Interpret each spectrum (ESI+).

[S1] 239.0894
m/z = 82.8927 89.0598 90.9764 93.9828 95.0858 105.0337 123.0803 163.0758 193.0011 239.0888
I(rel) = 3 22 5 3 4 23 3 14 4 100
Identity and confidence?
[M+Na]+ of C10H16O5; best candidate, uncertain: Lactone G (AA-DEG), O=C1CCCCC(=O)OCCOCCO1. This ion alone may not settle the call. Retention time: 268 s.
Peak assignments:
89.0598 C4H9O2+
95.0858 C7H11+
105.0337 C7H5O+
123.0803 C8H11O+
163.0758 C10H11O2+
239.0888 C10H16NaO5+ precursor

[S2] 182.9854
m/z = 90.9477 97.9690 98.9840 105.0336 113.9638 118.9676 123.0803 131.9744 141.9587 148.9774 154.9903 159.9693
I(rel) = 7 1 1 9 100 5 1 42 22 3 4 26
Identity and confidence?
Reads as inorganic or metal-containing ion. Retention time: 278 s.

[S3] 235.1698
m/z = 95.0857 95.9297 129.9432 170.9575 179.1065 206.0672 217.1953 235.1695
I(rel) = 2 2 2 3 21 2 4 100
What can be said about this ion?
Tentative composition C15H23O2+. Retention time: 270 s.
Peak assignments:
95.0857 C7H11+
179.1065 C11H15O2+
235.1695 C15H23O2+ precursor

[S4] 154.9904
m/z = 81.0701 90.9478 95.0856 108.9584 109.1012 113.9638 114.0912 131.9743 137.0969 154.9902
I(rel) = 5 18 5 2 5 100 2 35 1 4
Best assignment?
Likely iron adduct ion: FeC4H7N2O+. Retention time: 282 s.

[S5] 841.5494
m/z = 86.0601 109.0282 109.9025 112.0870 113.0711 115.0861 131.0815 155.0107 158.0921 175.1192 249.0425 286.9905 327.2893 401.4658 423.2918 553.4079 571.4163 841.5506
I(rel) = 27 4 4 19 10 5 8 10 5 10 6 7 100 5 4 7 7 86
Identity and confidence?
Likely formula C39H72N10O10 ([M+H]+, ion C39H73N10O10+). Likely class: Carboxylic acids and derivatives. A better scan would help confirm this. Retention time: 282 s.
Peak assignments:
86.0601 C4H8NO+
109.0282 C6H5O2+
112.0870 C5H10N3+
113.0711 C5H9N2O+
115.0861 C5H11N2O+
131.0815 C5H11N2O2+
155.0107 C5H3N2O4+
158.0921 C6H12N3O2+
175.1192 C6H15N4O2+
841.5506 C39H73N10O10+ precursor

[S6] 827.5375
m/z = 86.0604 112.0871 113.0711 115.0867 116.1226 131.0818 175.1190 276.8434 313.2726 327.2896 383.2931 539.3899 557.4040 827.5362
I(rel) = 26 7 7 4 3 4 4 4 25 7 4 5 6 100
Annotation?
Likely formula C38H70N10O10 ([M+H]+, ion C38H71N10O10+). A better scan would help confirm this. Retention time: 268 s.
Peak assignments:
86.0604 C4H8NO+
112.0871 C5H10N3+
113.0711 C5H9N2O+
115.0867 C5H11N2O+
131.0818 C5H11N2O2+
175.1190 C6H15N4O2+
827.5362 C38H71N10O10+ precursor

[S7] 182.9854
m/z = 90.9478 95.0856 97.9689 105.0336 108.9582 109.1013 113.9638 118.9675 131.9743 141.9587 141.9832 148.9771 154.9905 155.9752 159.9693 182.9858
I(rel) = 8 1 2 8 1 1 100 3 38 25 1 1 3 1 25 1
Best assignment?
Reads as inorganic or metal-containing ion. Retention time: 273 s.

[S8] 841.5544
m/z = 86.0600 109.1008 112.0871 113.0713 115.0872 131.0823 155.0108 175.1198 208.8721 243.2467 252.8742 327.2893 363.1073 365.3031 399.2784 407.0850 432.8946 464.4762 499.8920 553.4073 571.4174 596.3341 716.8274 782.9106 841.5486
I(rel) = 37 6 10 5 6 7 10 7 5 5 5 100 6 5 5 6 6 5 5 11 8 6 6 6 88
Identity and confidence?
Likely formula C39H72N10O10 ([M+H]+, ion C39H73N10O10+). Likely class: Carboxylic acids and derivatives. A better scan would help confirm this. Retention time: 282 s.
Peak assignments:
86.0600 C4H8NO+
109.1008 C8H13+
112.0871 C5H10N3+
113.0713 C5H9N2O+
115.0872 C5H11N2O+
131.0823 C5H11N2O2+
155.0108 C5H3N2O4+
175.1198 C6H15N4O2+
841.5486 C39H73N10O10+ precursor

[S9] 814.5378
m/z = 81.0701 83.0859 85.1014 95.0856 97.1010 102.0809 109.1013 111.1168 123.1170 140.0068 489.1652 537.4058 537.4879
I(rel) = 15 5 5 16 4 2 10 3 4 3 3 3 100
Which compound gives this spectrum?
Likely formula C40H77O13P ([M+NH4]+, ion C40H81NO13P+). Likely class: Glycerophospholipids. Retention time: 287 s.
Peak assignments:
81.0701 C6H9+
83.0859 C6H11+
85.1014 C6H13+
95.0856 C7H11+
97.1010 C7H13+
109.1013 C8H13+
537.4879 C34H65O4+

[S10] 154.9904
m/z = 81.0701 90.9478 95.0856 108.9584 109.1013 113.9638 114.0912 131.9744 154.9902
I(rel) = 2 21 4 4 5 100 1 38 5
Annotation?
Reads as inorganic or metal-containing ion. Retention time: 276 s.

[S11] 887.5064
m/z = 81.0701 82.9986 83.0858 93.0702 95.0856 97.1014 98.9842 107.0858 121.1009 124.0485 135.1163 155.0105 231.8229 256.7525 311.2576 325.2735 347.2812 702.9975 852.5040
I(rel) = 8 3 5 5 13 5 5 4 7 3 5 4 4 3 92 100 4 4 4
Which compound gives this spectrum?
Tentative composition C42H81O15P2+. Retention time: 281 s.
Peak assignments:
81.0701 C6H9+
83.0858 C6H11+
93.0702 C7H9+
95.0856 C7H11+
97.1014 C7H13+
98.9842 H4O4P+
121.1009 C9H13+
135.1163 C10H15+
155.0105 C3H8O5P+
311.2576 C19H35O3+
325.2735 C20H37O3+
Structure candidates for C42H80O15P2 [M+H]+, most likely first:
CCCCCCC=CCCCCCCCC(=O)OCC(O)COP(=O)(O)OCC(O)COP(=O)(O)OCC(O)COC(=O)CCCCCCCC=CCCCCCCC (in silico) 0.11
none of these 0.89

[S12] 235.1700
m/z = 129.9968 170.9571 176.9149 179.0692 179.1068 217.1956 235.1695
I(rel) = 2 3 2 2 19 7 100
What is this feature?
Tentative composition C15H23O2+. Retention time: 277 s.
Peak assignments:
179.1068 C11H15O2+
235.1695 C15H23O2+ precursor

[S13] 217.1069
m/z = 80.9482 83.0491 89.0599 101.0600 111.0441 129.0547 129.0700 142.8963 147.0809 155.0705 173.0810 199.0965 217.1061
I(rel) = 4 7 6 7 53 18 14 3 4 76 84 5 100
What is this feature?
[M+H]+ of C10H16O5; a weak lead is Lactone G (AA-DEG), O=C1CCCCC(=O)OCCOCCO1 or something close to it. Retention time: 268 s.
Peak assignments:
83.0491 C5H7O+
89.0599 C4H9O2+
101.0600 C5H9O2+
111.0441 C6H7O2+
129.0547 C6H9O3+
155.0705 C8H11O3+
173.0810 C8H13O4+
199.0965 C10H15O4+
217.1061 C10H17O5+ precursor
Structure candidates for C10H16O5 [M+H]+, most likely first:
Lactone G (AA-DEG), O=C1CCCCC(=O)OCCOCCO1 0.38
none of these 0.62

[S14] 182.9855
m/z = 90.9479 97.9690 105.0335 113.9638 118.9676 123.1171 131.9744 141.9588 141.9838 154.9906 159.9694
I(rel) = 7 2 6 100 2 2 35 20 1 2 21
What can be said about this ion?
Reads as inorganic or metal-containing ion. Retention time: 267 s.

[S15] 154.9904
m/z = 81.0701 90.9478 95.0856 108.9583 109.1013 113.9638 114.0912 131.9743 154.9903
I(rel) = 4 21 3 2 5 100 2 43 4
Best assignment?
Reads as inorganic or metal-containing ion. Retention time: 270 s.

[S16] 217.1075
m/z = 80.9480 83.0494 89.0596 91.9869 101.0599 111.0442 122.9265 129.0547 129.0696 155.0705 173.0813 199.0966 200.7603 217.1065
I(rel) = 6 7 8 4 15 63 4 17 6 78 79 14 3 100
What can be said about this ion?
[M+H]+ of C10H16O5; a weak lead is Lactone G (AA-DEG), O=C1CCCCC(=O)OCCOCCO1 or something close to it. Retention time: 274 s.
Peak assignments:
83.0494 C5H7O+
89.0596 C4H9O2+
101.0599 C5H9O2+
111.0442 C6H7O2+
129.0547 C6H9O3+
155.0705 C8H11O3+
173.0813 C8H13O4+
199.0966 C10H15O4+
217.1065 C10H17O5+ precursor
Structure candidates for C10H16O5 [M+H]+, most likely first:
Lactone G (AA-DEG), O=C1CCCCC(=O)OCCOCCO1 0.38
none of these 0.62

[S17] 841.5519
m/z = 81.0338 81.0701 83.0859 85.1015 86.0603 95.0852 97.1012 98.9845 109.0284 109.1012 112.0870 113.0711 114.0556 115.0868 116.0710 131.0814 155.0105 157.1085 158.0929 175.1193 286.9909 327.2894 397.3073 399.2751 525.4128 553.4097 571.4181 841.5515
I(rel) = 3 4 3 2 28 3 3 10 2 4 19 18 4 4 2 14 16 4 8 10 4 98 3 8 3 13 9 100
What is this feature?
Likely formula C39H72N10O10 ([M+H]+, ion C39H73N10O10+). Likely class: Carboxylic acids and derivatives. A better scan would help confirm this. Retention time: 290 s.
Peak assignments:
86.0603 C4H8NO+
112.0870 C5H10N3+
113.0711 C5H9N2O+
131.0814 C5H11N2O2+
155.0105 C5H3N2O4+
158.0929 C6H12N3O2+
175.1193 C6H15N4O2+
841.5515 C39H73N10O10+ precursor

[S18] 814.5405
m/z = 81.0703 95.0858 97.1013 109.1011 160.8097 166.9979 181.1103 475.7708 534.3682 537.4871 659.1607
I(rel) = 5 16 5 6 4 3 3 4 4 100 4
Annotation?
Likely formula C40H77O13P ([M+NH4]+, ion C40H81NO13P+). Likely class: Glycerophospholipids. Retention time: 283 s.
Peak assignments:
81.0703 C6H9+
95.0858 C7H11+
97.1013 C7H13+
109.1011 C8H13+
534.3682 C27H52NO9+

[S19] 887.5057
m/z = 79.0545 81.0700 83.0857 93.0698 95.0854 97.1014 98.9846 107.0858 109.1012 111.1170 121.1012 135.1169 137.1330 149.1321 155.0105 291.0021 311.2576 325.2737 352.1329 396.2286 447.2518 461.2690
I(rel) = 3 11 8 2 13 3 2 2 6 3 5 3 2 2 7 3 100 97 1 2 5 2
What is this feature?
Tentative composition C42H81O15P2+. Retention time: 288 s.
Peak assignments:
81.0700 C6H9+
83.0857 C6H11+
95.0854 C7H11+
109.1012 C8H13+
121.1012 C9H13+
155.0105 C3H8O5P+
311.2576 C19H35O3+
325.2737 C20H37O3+
Structure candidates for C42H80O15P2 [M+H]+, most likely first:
CCCCCCC=CCCCCCCCC(=O)OCC(O)COP(=O)(O)OCC(O)COP(=O)(O)OCC(O)COC(=O)CCCCCCCC=CCCCCCCC (in silico) 0.11
none of these 0.89

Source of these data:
Mass spectrometer: Q-Exactive
Study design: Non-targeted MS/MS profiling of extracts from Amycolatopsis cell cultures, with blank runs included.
Run type: blank
Method: Q-Exactive LC-MS/MS
Project: Amycolatopsis Extracts
Keywords: Amycolatopsis, LC-MS/MS, extracts
